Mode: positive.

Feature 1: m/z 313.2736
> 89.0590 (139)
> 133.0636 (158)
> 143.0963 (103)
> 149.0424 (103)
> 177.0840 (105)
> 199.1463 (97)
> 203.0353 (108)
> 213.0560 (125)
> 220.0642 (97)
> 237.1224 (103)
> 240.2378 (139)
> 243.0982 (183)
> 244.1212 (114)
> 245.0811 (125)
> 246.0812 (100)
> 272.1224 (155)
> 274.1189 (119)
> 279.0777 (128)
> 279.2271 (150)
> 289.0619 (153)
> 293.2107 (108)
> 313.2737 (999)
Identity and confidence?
Composition C19H37O3+; not identified further. This ion alone may not settle the call. Some main peaks are unassigned, so the spectrum may be mixed. Observed at 7.8 min.

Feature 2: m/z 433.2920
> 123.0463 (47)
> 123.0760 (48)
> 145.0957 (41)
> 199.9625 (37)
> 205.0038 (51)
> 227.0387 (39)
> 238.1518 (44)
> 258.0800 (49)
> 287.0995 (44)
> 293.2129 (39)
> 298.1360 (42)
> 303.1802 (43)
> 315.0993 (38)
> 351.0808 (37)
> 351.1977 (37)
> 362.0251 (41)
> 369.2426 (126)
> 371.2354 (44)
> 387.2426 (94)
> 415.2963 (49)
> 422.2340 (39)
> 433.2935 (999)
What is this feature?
Unknown. Observed at 7.8 min.

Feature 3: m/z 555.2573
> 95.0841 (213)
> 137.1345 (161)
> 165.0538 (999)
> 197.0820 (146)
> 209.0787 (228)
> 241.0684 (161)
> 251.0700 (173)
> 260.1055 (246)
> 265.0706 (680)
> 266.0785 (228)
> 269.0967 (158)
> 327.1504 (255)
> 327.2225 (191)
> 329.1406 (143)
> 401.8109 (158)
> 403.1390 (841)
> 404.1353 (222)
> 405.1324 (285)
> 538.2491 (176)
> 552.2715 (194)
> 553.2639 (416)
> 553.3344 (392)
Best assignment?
Best ion formula, uncertain: C29H40NaO9+. Observed at 7.9 min.
Candidates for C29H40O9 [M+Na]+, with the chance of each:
  calactin, CC1CC(O)C2(O)OC3CC4(C=O)C(CCC5C4CCC4(C)C(C6=CC(=O)OC6)CCC54O)CC3OC2O1: 0.25
  other: 0.75
Peak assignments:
  165.0538 C9H9O3+
  209.0787 C9H14NaO4+
  241.0684 C9H14NaO6+
  251.0700 C16H11O3+
  260.1055 C15H16O4+•
  265.0706 C13H13O6+
  266.0785 C13H14O6+•
  269.0967 C20H13O+
  403.1390 C21H23O8+

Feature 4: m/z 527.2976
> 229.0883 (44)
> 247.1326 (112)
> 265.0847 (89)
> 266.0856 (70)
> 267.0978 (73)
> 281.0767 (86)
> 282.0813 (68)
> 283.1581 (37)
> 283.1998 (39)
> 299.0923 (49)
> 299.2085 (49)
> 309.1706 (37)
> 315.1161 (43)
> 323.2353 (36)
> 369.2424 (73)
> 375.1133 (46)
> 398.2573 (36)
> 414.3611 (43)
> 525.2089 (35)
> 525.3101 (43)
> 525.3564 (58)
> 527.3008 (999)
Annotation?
No confident match or formula. Observed at 7.9 min.

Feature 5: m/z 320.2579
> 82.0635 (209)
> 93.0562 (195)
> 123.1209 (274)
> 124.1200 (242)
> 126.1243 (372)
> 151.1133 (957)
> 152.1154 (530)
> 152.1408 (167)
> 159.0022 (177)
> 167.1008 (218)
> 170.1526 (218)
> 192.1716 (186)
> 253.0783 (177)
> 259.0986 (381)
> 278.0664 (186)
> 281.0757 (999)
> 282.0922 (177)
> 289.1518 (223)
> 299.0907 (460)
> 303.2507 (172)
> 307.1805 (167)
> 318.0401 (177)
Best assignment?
No confident match or formula. Observed at 8.0 min.

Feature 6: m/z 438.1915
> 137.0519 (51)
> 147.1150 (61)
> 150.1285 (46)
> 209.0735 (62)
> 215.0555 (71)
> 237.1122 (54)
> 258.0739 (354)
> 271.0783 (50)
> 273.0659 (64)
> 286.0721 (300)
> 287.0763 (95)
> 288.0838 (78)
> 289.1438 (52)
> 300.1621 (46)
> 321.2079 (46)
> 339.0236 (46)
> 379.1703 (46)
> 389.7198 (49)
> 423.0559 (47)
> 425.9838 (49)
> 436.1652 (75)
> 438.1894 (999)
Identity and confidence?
Small ions: 150.1285 C10H16N+. Observed at 8.0 min.

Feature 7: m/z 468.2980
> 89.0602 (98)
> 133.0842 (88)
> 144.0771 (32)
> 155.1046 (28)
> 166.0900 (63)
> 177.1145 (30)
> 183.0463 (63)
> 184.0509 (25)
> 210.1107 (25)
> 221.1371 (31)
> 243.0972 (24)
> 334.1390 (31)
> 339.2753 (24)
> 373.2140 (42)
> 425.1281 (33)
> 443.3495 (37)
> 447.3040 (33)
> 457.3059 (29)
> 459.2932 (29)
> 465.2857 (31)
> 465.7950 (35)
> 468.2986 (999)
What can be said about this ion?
Small ions: 89.0602 C4H9O2+. Commonly read as 89.0602 (polyethylene glycol unit), though other structures fit. Observed at 8.2 min.

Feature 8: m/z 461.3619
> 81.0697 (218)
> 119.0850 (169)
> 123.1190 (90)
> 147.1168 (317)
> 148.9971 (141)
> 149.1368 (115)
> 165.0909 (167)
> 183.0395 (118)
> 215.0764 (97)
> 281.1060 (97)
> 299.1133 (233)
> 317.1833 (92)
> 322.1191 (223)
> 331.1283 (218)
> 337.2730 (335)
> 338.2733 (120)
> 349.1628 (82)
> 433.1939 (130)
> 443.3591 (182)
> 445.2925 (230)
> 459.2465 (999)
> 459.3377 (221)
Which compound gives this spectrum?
Best ion formula, uncertain: C29H49O4+. Some main peaks are unassigned, so the spectrum may be mixed. Observed at 8.4 min.

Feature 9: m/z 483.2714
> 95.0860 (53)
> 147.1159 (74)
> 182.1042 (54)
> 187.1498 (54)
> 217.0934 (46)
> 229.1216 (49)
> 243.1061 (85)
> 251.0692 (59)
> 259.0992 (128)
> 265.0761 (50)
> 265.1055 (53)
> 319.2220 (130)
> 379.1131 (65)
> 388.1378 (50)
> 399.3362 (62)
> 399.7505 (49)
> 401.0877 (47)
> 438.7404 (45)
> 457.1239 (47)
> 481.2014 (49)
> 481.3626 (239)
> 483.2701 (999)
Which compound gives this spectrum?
Best ion formula, uncertain: C27H40NaO6+. This ion alone may not settle the call. Observed at 8.4 min.

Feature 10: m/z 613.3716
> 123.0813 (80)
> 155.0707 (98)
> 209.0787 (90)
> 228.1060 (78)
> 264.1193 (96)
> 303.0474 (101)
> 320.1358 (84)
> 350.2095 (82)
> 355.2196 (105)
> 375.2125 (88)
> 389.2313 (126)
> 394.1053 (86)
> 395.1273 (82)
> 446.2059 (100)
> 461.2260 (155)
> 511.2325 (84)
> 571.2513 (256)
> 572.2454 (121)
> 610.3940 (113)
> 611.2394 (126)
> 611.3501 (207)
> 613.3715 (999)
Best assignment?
Best ion formula, uncertain: C34H54NaO8+. Observed at 8.4 min.

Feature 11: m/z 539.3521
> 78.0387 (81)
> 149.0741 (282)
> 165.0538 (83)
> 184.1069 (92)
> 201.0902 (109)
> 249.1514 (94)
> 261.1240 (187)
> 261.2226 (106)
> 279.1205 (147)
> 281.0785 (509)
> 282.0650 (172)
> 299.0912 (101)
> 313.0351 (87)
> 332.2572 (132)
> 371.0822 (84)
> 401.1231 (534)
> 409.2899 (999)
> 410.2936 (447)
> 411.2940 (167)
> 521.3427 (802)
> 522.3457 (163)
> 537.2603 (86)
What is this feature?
Best ion formula, uncertain: C29H51N2O5S+. Observed at 8.5 min.
Peak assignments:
  149.0741 C5H13N2OS+
  165.0538 C9H9O3+
  201.0902 C13H13O2+
  249.1514 C12H25O3S+
  261.1240 C14H17N2O3+
  261.2226 C18H29O+
  279.1205 C19H19S+
  332.2572 C21H34NO2+
  409.2899 C23H41N2O2S+
  521.3427 C29H49N2O4S+

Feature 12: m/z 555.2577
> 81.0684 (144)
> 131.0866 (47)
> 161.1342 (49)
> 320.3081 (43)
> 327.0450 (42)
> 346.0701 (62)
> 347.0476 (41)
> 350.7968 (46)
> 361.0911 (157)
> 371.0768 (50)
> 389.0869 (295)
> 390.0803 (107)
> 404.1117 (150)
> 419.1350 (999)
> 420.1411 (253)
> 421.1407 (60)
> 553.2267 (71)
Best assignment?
Best ion formula, uncertain: C29H40NaO9+. Observed at 8.7 min.
Peak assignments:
  419.1350 C21H23O9+

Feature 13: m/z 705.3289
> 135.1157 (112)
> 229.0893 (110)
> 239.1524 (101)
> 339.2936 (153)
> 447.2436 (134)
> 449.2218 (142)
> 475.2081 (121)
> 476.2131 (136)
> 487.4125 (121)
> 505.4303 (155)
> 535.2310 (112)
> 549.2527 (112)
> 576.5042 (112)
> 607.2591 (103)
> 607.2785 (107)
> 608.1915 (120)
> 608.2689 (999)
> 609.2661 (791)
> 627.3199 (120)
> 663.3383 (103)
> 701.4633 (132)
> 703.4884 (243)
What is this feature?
No annotation. Observed at 8.9 min.

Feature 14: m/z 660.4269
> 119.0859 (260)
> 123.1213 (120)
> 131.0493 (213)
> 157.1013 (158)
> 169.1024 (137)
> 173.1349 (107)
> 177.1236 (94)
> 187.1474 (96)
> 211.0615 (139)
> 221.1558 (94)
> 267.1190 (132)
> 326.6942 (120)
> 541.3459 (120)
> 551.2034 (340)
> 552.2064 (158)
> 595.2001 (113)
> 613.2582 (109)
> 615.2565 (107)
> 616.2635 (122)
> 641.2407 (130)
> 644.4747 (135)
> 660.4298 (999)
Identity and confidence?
Small ions: 157.1013 C12H13+, 119.0859 C9H11+. Observed at 8.9 min.

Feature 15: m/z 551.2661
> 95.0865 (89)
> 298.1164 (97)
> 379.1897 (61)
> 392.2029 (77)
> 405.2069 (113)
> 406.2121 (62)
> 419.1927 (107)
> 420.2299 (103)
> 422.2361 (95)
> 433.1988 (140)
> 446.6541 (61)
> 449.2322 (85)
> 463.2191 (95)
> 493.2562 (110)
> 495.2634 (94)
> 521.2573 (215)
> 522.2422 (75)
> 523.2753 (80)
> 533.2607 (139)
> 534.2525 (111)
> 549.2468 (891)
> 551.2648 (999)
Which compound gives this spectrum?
Neutral losses: C6H10O4 to 405.2069. Observed at 9.0 min.

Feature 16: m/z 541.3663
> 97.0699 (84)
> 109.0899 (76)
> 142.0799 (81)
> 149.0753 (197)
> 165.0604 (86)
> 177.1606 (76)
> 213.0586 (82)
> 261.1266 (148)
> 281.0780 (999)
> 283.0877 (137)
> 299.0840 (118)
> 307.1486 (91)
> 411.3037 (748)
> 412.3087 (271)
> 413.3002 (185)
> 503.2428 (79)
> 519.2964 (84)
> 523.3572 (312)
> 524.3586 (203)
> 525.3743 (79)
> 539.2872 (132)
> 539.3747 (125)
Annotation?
Neutral losses: H2O to 523.3572. Observed at 9.1 min.

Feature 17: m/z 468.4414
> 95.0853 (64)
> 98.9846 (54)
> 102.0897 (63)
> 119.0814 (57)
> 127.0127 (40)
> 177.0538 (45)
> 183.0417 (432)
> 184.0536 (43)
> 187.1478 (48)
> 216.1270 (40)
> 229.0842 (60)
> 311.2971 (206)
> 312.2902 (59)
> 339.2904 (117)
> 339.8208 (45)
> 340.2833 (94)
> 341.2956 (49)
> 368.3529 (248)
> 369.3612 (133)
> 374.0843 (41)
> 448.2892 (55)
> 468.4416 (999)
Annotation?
Best ion formula, uncertain: C29H58NO3+. Observed at 9.1 min.

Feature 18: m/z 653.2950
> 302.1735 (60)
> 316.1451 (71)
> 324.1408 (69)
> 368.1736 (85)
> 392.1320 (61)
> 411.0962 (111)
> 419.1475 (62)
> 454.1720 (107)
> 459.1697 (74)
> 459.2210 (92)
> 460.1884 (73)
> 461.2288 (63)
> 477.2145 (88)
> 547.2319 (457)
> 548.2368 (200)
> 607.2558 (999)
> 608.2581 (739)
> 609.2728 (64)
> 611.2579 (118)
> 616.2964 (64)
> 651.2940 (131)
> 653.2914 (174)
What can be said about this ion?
Best ion formula, uncertain: C37H41N4O7+. This scan alone may not settle the call. Observed at 9.1 min.
Peak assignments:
  316.1451 C20H18N3O+
  411.0962 C24H15N2O5+
  454.1720 C24H26N2O7+•
  459.1697 C30H23N2O3+
  547.2319 C33H31N4O4+
  607.2558 C35H35N4O6+
  609.2728 C35H37N4O6+
  653.2914 precursor

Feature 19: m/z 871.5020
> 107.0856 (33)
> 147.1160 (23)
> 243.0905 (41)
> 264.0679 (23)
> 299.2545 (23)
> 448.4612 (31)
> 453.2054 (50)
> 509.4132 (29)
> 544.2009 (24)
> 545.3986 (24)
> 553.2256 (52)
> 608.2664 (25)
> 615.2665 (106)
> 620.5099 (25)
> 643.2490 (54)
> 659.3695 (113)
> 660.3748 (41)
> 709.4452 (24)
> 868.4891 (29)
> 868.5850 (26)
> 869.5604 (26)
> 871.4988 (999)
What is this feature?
Neutral losses: C6H10O5 to 709.4452. Small ions: 147.1160 C11H15+, 107.0856 C8H11+. Observed at 9.2 min.

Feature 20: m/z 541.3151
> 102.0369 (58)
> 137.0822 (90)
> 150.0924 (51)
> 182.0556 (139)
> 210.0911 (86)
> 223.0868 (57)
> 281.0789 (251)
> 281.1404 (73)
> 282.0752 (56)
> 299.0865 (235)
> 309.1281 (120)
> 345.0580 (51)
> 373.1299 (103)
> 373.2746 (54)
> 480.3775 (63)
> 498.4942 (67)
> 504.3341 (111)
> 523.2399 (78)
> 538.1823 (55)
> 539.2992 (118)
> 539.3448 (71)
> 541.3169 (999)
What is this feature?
Small ions: 137.0822 C6H9N4+. Observed at 9.2 min.

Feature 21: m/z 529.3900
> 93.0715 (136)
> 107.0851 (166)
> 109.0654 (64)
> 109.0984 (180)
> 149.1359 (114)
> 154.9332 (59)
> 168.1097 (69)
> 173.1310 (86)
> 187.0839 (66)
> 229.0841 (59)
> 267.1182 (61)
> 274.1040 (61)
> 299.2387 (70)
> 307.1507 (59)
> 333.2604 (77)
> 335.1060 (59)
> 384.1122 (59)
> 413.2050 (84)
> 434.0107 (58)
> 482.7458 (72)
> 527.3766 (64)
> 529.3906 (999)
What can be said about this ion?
Best ion formula, uncertain: C33H53O5+. Observed at 9.2 min.

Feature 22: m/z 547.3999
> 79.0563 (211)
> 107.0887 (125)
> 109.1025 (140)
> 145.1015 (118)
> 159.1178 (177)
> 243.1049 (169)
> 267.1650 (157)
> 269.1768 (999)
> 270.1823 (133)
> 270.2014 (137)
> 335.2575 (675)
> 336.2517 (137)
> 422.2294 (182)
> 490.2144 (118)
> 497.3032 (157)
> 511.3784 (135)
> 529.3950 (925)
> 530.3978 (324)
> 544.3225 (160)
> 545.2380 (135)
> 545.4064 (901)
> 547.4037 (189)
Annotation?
Best ion formula, uncertain: C33H55O6+. Observed at 9.3 min.

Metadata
Source: Citrus sinensis
Mass spectrometer: maXis 4G
Preparation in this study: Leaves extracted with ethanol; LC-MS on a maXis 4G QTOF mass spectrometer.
Material: leaf
Extract: ethanol
Method: maXis 4G LC-MS
Title: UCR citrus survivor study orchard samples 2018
